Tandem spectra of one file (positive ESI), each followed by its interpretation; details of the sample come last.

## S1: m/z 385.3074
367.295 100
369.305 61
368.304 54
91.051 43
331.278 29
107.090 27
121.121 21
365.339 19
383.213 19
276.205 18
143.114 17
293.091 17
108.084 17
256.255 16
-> Mass differences fit H2O to 367.295. Elutes at 20.9 min.

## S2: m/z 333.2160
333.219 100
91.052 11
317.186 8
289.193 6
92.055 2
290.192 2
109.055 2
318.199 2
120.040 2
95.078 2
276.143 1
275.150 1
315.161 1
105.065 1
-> Tentative formulas, best first: C19H29N2O3+, score 0.10. Elutes at 21.0 min.

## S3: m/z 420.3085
356.295 100 C24H38NO+ (CH2O2 + H2O lost)
357.297 28
339.269 23 C24H35O+ (CH7NO3 lost)
321.248 10
119.084 7 C9H11+
105.067 6
107.087 6
109.099 5 C8H13+
-> Best ion formula, uncertain: C25H42NO4+. A better scan would help confirm this. (p = 0.87). Elutes at 21.0 min.

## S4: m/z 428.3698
309.278 100 C20H37O2+
428.374 76 C25H50NO4+ precursor
310.273 15 C19H36NO2+
411.266 11
355.262 6
426.260 6
-> Best ion formula, uncertain: C25H50NO4+. A better scan would help confirm this. (p = 0.84). Elutes at 21.1 min.
Structure candidates for C25H50NO4 [M]+, most likely first: CCCCCCCCC=CCCCCCCCC(=O)OCC[N+](C)(CCO)CCO: 27%; other: 73%

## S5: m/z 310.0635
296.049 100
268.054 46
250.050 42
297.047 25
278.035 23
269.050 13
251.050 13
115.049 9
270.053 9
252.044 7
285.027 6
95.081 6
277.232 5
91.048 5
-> Mass differences fit CH4O to 278.035, C2H2O to 268.054. Elutes at 21.1 min.

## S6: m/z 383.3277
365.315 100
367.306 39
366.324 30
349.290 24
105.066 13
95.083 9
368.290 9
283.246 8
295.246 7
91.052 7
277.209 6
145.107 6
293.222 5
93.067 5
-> Mass differences fit H2O to 365.315. Tentative formulas, best first: C22H43N2O3+, score 0.88. The first would be C22H42N2O3 as [M+H]+. Under C22H43N2O3+: peaks explained: 365.315 C22H41N2O2+, 105.066 C3H9N2O2+, 93.067 C2H9N2O2+, 91.052 C7H7+. Elutes at 21.2 min.

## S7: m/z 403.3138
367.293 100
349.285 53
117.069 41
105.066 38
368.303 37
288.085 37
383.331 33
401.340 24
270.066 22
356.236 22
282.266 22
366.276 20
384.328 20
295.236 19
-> Mass differences fit 2 H2O to 367.293. Tentative formulas, best first: C21H43N2O5+, score 0.16. Elutes at 21.2 min.

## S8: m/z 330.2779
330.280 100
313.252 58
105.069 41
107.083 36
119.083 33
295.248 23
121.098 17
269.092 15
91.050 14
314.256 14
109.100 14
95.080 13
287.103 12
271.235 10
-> Mass differences fit NH3 to 313.252. Tentative formulas, best first: C20H37NNaO+, score 0.13. Elutes at 21.3 min.

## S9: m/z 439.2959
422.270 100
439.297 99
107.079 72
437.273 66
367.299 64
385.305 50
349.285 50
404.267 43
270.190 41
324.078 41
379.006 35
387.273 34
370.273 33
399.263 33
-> Mass differences fit NH3 to 422.270. Tentative formulas, best first: C27H39N2O3+, score 0.61. Under C27H39N2O3+: peaks explained: 422.270 C27H36NO3+, 399.263 C24H35N2O3+, 370.273 C24H36NO2+, 367.299 C26H39O+, 107.079 C3H11N2O2+. Elutes at 21.3 min.

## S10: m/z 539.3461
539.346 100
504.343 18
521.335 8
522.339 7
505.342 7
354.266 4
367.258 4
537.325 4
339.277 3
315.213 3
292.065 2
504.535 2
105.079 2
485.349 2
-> Mass differences fit H2O to 521.335. Elutes at 21.4 min.

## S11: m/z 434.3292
356.294 100 C24H38NO+ (C2H6O3 lost)
339.268 28 C24H35O+ (C2H9NO3 lost)
357.297 17
105.071 6
416.315 5 C26H42NO3+ (H2O lost)
107.087 5 C8H11+
321.252 5
358.323 4
340.263 4 C23H34NO+ (C3H10O3 lost)
-> C26H44NO4+; most likely C26H43NO4 as [M+H]+. No structure assigned. Likely class: Steroids and steroid derivatives. (p = 0.87). Elutes at 21.4 min.

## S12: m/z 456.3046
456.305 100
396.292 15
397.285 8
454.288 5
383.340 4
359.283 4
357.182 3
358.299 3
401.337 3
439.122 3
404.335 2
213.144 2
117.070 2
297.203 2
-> Ion formula C26H43NNaO4+; adduct and structure open. Another ion of the same compound would help confirm this. Elutes at 21.4 min.

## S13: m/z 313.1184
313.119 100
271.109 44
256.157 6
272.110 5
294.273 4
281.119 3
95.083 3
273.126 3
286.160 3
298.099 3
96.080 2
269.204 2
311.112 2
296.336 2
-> Mass differences fit C2H2O to 271.109. Tentative formulas, best first: C17H17N2O4+, score 0.10. Elutes at 21.5 min.

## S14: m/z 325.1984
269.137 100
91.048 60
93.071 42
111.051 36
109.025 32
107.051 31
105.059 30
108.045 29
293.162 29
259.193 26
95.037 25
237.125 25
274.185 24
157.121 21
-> Low-mass fragments fit 93.071 C7H9+. Elutes at 22.1 min.

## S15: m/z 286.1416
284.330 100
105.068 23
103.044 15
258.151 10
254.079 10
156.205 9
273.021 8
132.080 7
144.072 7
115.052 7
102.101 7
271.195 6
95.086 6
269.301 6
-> Low-mass fragments fit 102.101 C4H12N3+, 95.086 C7H11+. Elutes at 22.2 min.

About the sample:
Organism: Bacteria (unidentified marine isolate)
MS platform: micrOTOF-Q II
Preparation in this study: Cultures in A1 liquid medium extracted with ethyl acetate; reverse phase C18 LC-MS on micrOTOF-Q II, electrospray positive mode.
Medium: A1 liquid medium
Insecticidal activity class: C
Extract: ethyl acetate
Material: bacterial culture extract
Method: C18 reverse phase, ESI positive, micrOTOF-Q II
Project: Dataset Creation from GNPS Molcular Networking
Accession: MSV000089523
